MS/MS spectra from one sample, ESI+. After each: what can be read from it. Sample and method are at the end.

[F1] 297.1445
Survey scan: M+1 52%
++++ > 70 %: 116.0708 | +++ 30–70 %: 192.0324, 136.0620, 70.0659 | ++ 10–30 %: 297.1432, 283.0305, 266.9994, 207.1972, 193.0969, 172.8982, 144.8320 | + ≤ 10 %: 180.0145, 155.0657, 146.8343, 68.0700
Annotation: Small ions: 136.0620 C5H6N5+, 116.0708 C5H10NO2+, 70.0659 C4H8N+. No confident formula. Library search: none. RT = 7.6 min Collision energy 35.

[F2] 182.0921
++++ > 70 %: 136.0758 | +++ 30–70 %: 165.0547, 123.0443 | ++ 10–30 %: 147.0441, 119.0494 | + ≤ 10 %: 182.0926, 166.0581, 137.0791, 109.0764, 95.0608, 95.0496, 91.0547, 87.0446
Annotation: Tentative composition C8H12N3O2+. The spectrum may be mixed. RT = 7.3 min Collision energy 35.

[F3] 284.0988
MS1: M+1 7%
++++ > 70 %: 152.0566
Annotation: [M+H]+ of C10H13N5O5; a weak lead is Guanosine, Nc1nc2c(ncn2C2OC(CO)C(O)C2O)c(=O)[nH]1 or something close to it. Confidence 0.52. RT = 7.7 min Collision energy 35.
Candidates for C10H13N5O5 [M+H]+, with the chance of each: Guanosine, Nc1nc2c(ncn2C2OC(CO)C(O)C2O)c(=O)[nH]1, p=36% | Crotonoside, Nc1nc(O)nc2c1ncn2C1OC(CO)C(O)C1O, p=4% | none of these, p=60%
Peak assignments: 152.0566 = C5H6N5O+

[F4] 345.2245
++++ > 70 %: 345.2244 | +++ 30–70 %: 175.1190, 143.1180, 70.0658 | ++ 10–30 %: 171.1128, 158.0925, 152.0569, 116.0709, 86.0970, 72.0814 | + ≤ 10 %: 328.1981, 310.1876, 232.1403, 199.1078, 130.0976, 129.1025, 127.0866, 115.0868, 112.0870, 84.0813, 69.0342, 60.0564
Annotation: [M+H]+ of C14H28N6O4; a weak lead is Gly-Ile-Arg, CCC(C)C(NC(=O)CN)C(=O)NC(CCCN=C(N)N)C(=O)O or something close to it. Class: Polypeptides. Confidence 0.51. RT = 7.7 min Collision energy 35.
Peak assignments: 69.0342 = C4H5O+ | 70.0658 = C4H8N+ | 72.0814 = C4H10N+ | 84.0813 = C5H10N+ | 86.0970 = C5H12N+ | 112.0870 = C5H10N3+ | 115.0868 = C5H11N2O+ | 116.0709 = C5H10NO2+ | 127.0866 = C6H11N2O+ | 129.1025 = C6H13N2O+ | 130.0976 = C5H12N3O+ | 143.1180 = C7H15N2O+ | 152.0569 = C5H6N5O+ | 158.0925 = C6H12N3O2+ | 171.1128 = C8H15N2O2+ | 175.1190 = C6H15N4O2+ | 199.1078 = C9H15N2O3+ | 232.1403 = C8H18N5O3+ | 310.1876 = C14H24N5O3+ loss of H2O + NH3 | 328.1981 = C14H26N5O4+ loss of NH3 | 345.2244 = precursor

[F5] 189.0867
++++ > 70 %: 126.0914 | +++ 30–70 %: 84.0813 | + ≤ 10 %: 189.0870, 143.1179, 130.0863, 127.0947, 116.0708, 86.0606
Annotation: Ion formula C7H13N2O4+; adduct and structure open. May be an in-source fragment. The spectrum may be mixed. RT = 7.4 min Collision energy 35.

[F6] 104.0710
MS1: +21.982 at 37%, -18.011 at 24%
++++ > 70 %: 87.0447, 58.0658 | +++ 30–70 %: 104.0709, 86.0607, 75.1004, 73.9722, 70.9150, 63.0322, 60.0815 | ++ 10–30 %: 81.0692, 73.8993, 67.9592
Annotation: Tentatively 3-aminoisobutanoic acid, CC(CN)C(=O)O (C4H9NO2, [M+H]+). Class: Carboxylic acids and derivatives. A better scan would help confirm this. Confidence 0.63. RT = 7.3 min Collision energy 35.
Candidates for C4H9NO2 [M+H]+, with the chance of each: 3-aminoisobutanoic acid, CC(CN)C(=O)O, p=63% | none of these, p=37%
Peak assignments: 58.0658 = C3H8N+ loss of CH2O2 | 60.0815 = C3H10N+ loss of CO2 | 86.0607 = C4H8NO+ loss of H2O | 87.0447 = C4H7O2+ loss of NH3 | 104.0709 = precursor

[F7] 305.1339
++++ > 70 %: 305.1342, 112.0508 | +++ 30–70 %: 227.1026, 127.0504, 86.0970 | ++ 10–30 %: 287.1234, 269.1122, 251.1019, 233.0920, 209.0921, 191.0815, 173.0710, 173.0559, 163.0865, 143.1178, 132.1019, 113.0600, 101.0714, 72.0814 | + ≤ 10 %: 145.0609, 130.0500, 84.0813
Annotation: Tentative composition C12H21N2O7+. Class: Diazines. Confidence 0.85. RT = 7.4 min Collision energy 35.
Peak assignments: 72.0814 = C4H10N+ | 84.0813 = C5H10N+ | 86.0970 = C5H12N+ | 101.0714 = C4H9N2O+ | 113.0600 = C6H9O2+ | 127.0504 = C5H7N2O2+ | 130.0500 = C5H8NO3+ | 132.1019 = C6H14NO2+ | 143.1178 = C7H15N2O+ | 145.0609 = C5H9N2O3+ | 163.0865 = C9H11N2O+ | 173.0559 = C6H9N2O4+ | 173.0710 = C10H9N2O+ | 191.0815 = C10H11N2O2+ | 209.0921 = C10H13N2O3+ loss of C2H8O4 | 227.1026 = C10H15N2O4+ loss of C2H6O3 | 233.0920 = C12H13N2O3+ loss of H8O4 | 287.1234 = C12H19N2O6+ loss of H2O | 305.1342 = precursor

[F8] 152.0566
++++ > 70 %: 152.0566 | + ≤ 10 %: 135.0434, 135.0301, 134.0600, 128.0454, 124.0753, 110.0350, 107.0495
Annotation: Ion formula C5H6N5O+; adduct and structure open. RT = 7.6 min Collision energy 35.

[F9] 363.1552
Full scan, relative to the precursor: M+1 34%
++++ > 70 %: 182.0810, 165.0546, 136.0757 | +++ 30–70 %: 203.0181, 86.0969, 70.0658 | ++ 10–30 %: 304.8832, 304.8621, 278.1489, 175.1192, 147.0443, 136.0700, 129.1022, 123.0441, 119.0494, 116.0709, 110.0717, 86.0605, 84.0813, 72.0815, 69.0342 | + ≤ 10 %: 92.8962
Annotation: Tentatively Tyrosine, NC(Cc1ccc(O)cc1)C(=O)O (C9H11NO3, [2M+H]+). Another ion of the same compound would help confirm this. Confidence 0.67. RT = 7.6 min Collision energy 35.
Peak assignments: 69.0342 = C4H5O+ | 70.0658 = C4H8N+ | 72.0815 = C4H10N+ | 84.0813 = C5H10N+ | 86.0605 = C4H8NO+ | 86.0969 = C5H12N+ | 116.0709 = C5H10NO2+ | 119.0494 = C8H7O+ | 123.0441 = C7H7O2+ | 129.1022 = C6H13N2O+ | 136.0757 = C8H10NO+ | 147.0443 = C9H7O2+ | 165.0546 = C9H9O3+ | 182.0810 = C9H12NO3+

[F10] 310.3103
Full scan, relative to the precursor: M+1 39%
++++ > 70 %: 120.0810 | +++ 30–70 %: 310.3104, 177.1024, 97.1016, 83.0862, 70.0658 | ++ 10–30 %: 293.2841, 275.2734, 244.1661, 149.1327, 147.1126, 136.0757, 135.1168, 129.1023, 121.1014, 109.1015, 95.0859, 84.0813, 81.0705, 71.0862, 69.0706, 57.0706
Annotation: Tentative composition C20H40NO+. Confidence 0.76. RT = 7.7 min Collision energy 35.
Peak assignments: 57.0706 = C4H9+ | 69.0706 = C5H9+ | 70.0658 = C4H8N+ | 71.0862 = C5H11+ | 81.0705 = C6H9+ | 83.0862 = C6H11+ | 84.0813 = C5H10N+ | 95.0859 = C7H11+ | 97.1016 = C7H13+ | 109.1015 = C8H13+ | 121.1014 = C9H13+ | 135.1168 = C10H15+ | 149.1327 = C11H17+ | 275.2734 = C20H35+ loss of H2O + NH3 | 293.2841 = C20H37O+ loss of NH3 | 310.3104 = precursor

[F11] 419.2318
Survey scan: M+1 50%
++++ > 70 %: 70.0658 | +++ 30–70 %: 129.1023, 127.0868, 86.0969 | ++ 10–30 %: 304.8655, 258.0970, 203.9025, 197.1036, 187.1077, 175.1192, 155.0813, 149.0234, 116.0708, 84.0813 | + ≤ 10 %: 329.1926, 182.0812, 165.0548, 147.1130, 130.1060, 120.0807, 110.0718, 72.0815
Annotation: Small ions: 147.1130 C6H15N2O2+, 129.1023 C6H13N2O+, 127.0868 C6H11N2O+, 120.0807 C8H10N+, 116.0708 C5H10NO2+, 110.0718 C5H8N3+, 86.0969 C5H12N+, 84.0813 C5H10N+, 72.0815 C4H10N+, 70.0658 C4H8N+. Ranked ion formulas (unconfirmed): C26H31N2O3+ (76% of fragment height). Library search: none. RT = 7.6 min Collision energy 35.

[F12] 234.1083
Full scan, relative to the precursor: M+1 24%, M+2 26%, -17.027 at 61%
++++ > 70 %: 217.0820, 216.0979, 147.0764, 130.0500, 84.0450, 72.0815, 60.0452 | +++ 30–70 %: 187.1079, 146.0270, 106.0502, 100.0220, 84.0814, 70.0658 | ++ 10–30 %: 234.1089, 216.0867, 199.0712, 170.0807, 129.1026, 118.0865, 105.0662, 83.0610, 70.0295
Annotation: Mass differences fit NH3 to 217.0820, H2O to 216.0979, H2O + NH3 to 199.0712, C5H7NO3 to 105.0662. Small ions: 147.0764 C5H11N2O3+, 130.0500 C5H8NO3+, 129.1026 C6H13N2O+, 118.0865 C5H12NO2+, 106.0502 C3H8NO3+, 105.0662 C3H9N2O2+, 84.0450 C4H6NO+, 83.0610 C4H7N2+, 72.0815 C4H10N+, 70.0658 C4H8N+, 70.0295 C3H4NO+, 60.0452 C2H6NO+. No confident formula. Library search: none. RT = 7.7 min Collision energy 35.

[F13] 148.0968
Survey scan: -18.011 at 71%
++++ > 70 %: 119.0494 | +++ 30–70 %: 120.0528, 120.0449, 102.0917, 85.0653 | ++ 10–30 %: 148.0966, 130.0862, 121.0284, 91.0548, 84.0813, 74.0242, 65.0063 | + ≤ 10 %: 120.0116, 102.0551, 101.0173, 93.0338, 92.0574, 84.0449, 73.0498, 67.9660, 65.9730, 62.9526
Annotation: Ion formula C6H14NO3+; adduct and structure open. RT = 7.6 min Collision energy 35.

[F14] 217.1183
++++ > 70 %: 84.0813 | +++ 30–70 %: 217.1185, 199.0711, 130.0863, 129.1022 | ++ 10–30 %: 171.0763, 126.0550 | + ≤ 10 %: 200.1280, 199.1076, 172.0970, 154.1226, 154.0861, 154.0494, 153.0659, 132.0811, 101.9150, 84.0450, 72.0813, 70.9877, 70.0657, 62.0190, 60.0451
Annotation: C9H17N2O4+; most likely C9H16N2O4 as [M+H]+. No structure assigned. Class: Carboxylic acids and derivatives. Confidence 0.88. The spectrum may be mixed. RT = 7.3 min Collision energy 35.
Peak assignments: 60.0451 = C2H6NO+ | 70.0657 = C4H8N+ | 72.0813 = C4H10N+ | 84.0450 = C4H6NO+ | 84.0813 = C5H10N+ | 126.0550 = C6H8NO2+ loss of C3H9NO2 | 129.1022 = C6H13N2O+ loss of C3H4O3 | 130.0863 = C6H12NO2+ loss of C3H5NO2 | 153.0659 = C7H9N2O2+ loss of C2H8O2 | 154.0494 = C7H8NO3+ loss of C2H9NO | 154.0861 = C8H12NO2+ loss of CH5NO2 | 171.0763 = C7H11N2O3+ loss of C2H6O | 172.0970 = C8H14NO3+ loss of CH3NO | 199.1076 = C9H15N2O3+ loss of H2O | 217.1185 = precursor

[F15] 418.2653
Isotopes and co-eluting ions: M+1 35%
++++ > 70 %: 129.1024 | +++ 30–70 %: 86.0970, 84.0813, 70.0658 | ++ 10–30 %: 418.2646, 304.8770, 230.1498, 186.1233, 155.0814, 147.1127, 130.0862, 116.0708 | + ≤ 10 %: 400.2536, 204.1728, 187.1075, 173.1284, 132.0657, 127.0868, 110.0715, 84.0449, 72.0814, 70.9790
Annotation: Tentative composition C18H36N5O6+. The call may need more than this one scan. Confidence 0.77. RT = 7.6 min Collision energy 35.
Peak assignments: 70.0658 = C4H8N+ | 72.0814 = C4H10N+ | 84.0449 = C4H6NO+ | 84.0813 = C5H10N+ | 86.0970 = C5H12N+ | 110.0715 = C5H8N3+ | 116.0708 = C5H10NO2+ | 127.0868 = C6H11N2O+ | 129.1024 = C6H13N2O+ | 130.0862 = C6H12NO2+ | 132.0657 = C5H10NO3+ | 147.1127 = C6H15N2O2+ | 155.0814 = C7H11N2O2+ | 173.1284 = C8H17N2O2+ | 186.1233 = C8H16N3O2+ | 187.1075 = C8H15N2O3+ | 230.1498 = C10H20N3O3+ | 418.2646 = precursor

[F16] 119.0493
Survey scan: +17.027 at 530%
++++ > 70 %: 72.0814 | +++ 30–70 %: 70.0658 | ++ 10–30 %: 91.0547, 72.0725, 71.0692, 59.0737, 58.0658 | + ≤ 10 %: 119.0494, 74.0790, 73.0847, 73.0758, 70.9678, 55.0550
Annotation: Mass differences fit CO to 91.0547. Small ions: 91.0547 C7H7+, 73.0758 C3H9N2+, 72.0814 C4H10N+, 70.0658 C4H8N+, 58.0658 C3H8N+, 55.0550 C4H7+. No confident formula. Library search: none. RT = 7.5 min Collision energy 35.

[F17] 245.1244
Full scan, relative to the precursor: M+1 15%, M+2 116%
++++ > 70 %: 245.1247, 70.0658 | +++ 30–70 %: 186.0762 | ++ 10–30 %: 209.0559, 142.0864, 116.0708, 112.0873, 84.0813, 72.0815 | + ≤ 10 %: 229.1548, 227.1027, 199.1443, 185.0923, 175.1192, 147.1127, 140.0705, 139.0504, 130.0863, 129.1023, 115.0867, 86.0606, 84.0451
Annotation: C9H17N4O4+; most likely C9H16N4O4 as [M+H]+. No structure assigned. Class: Carboxylic acids and derivatives. Confidence 0.89. RT = 7.6 min Collision energy 35.
Candidates for C9H16N4O4 [M+H]+, with the chance of each: CC(=O)C(=O)OC(=O)C(N)CCCN=C(N)N, p=13% | CC(=O)C(=O)NC(CCCNC(=N)N)C(=O)O (in silico), p=6% | none of these, p=81%
Peak assignments: 70.0658 = C4H8N+ | 72.0815 = C4H10N+ | 84.0451 = C4H6NO+ | 84.0813 = C5H10N+ | 86.0606 = C4H8NO+ | 112.0873 = C5H10N3+ | 115.0867 = C5H11N2O+ | 116.0708 = C5H10NO2+ | 129.1023 = C6H13N2O+ | 130.0863 = C6H12NO2+ | 139.0504 = C6H7N2O2+ | 140.0705 = C7H10NO2+ | 142.0864 = C7H12NO2+ | 147.1127 = C6H15N2O2+ loss of C3H2N2O2 | 175.1192 = C6H15N4O2+ loss of C3H2O2 | 185.0923 = C8H13N2O3+ loss of CH4N2O | 186.0762 = C8H12NO4+ loss of CH5N3 | 245.1247 = precursor

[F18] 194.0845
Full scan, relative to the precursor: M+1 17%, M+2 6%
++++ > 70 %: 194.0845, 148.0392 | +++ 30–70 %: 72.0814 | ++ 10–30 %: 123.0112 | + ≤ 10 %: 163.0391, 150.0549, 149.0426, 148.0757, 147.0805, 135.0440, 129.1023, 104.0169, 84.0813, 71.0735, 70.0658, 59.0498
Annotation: Ion formula C7H16NO3S+; adduct and structure open. Another ion of the same compound would help confirm this. RT = 7.7 min Collision energy 35.

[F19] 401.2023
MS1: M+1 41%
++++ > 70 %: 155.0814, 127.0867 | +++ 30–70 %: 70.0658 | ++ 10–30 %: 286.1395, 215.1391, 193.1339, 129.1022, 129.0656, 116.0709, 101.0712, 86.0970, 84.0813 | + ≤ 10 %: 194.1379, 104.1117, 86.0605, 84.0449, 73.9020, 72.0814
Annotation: C17H29N4O7+; most likely C17H28N4O7 as [M+H]+. No structure assigned. Confidence 0.89. RT = 7.5 min Collision energy 35.
Peak assignments: 70.0658 = C4H8N+ | 72.0814 = C4H10N+ | 84.0449 = C4H6NO+ | 84.0813 = C5H10N+ | 86.0605 = C4H8NO+ | 86.0970 = C5H12N+ | 101.0712 = C4H9N2O+ | 116.0709 = C5H10NO2+ | 127.0867 = C6H11N2O+ | 129.0656 = C5H9N2O2+ | 129.1022 = C6H13N2O+ | 155.0814 = C7H11N2O2+ | 193.1339 = C11H17N2O+ | 215.1391 = C10H19N2O3+ | 286.1395 = C12H20N3O5+

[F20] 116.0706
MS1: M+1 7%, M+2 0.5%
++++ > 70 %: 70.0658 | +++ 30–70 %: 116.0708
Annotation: Ion formula C5H10NO2+; adduct and structure open. Class: Carboxylic acids and derivatives. May be an in-source fragment. Confidence 1.00. RT = 7.5 min Collision energy 35.
Peak assignments: 70.0658 = C4H8N+ loss of CH2O2 | 116.0708 = precursor

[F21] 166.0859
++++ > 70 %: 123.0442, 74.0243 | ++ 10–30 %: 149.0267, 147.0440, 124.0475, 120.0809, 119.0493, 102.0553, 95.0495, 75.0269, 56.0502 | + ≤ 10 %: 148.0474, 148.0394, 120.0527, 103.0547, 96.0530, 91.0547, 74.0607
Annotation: Likely Phenylalanine, NC(Cc1ccccc1)C(=O)O (C9H11NO2, [M+H]+). Confidence 0.72. The spectrum may be mixed. RT = 7.5 min Collision energy 35.
Candidates for C9H11NO2 [M+H]+, with the chance of each: Phenylalanine, NC(Cc1ccccc1)C(=O)O, p=72% | none of these, p=28%
Peak assignments: 56.0502 = C3H6N+ | 74.0243 = C2H4NO2+ loss of C7H8 | 91.0547 = C7H7+ benzyl/tropylium | 95.0495 = C6H7O+ loss of C3H5NO | 102.0553 = C4H8NO2+ loss of C5H4 | 119.0493 = C8H7O+ loss of CH5NO | 120.0809 = C8H10N+ phenylalanine immonium | 123.0442 = C7H7O2+ loss of C2H5N

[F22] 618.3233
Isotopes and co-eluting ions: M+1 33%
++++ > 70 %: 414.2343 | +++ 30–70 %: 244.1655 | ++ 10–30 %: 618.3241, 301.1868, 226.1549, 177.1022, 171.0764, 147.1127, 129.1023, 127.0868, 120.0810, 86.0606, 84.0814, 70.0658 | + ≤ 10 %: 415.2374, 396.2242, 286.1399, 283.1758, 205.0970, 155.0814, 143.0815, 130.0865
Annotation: [M+H]+ of C29H43N7O8; probably NCCCCC(NC(=O)C1CCCN1C(=O)CNC(=O)C1CC(O)CN1C(=O)C(Cc1ccccc1)NC(=O)CN)C(=O)O or a near isomer. Class: Carboxylic acids and derivatives. Confidence 0.75. RT = 7.4 min Collision energy 35.
Candidates for C29H43N7O8 [M+H]+, with the chance of each: NCCCCC(NC(=O)C1CCCN1C(=O)CNC(=O)C1CC(O)CN1C(=O)C(Cc1ccccc1)NC(=O)CN)C(=O)O, p=75% | none of these, p=25%
Peak assignments: 70.0658 = C4H8N+ | 84.0814 = C5H10N+ | 86.0606 = C4H8NO+ | 120.0810 = C8H10N+ | 127.0868 = C6H11N2O+ | 129.1023 = C6H13N2O+ | 130.0865 = C6H12NO2+ | 143.0815 = C6H11N2O2+ | 147.1127 = C6H15N2O2+ | 155.0814 = C7H11N2O2+ | 171.0764 = C7H11N2O3+ | 177.1022 = C10H13N2O+ | 226.1549 = C11H20N3O2+ | 244.1655 = C11H22N3O3+ | 283.1758 = C12H27O7+ | 286.1399 = C12H20N3O5+ | 396.2242 = C18H30N5O5+ | 414.2343 = C18H32N5O6+ | 618.3241 = precursor

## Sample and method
Organism or sample type: Bacteroides fragilis
Acquired on: Thermo Q-Exactive HF
Run details: material: microbial cells; treatment: 13C-labelled inulin tracer; time: 24 h; strain: ATCC 25285; method: HILIC-HRMS; sample source: Bacteroides fragilis cells
Dataset: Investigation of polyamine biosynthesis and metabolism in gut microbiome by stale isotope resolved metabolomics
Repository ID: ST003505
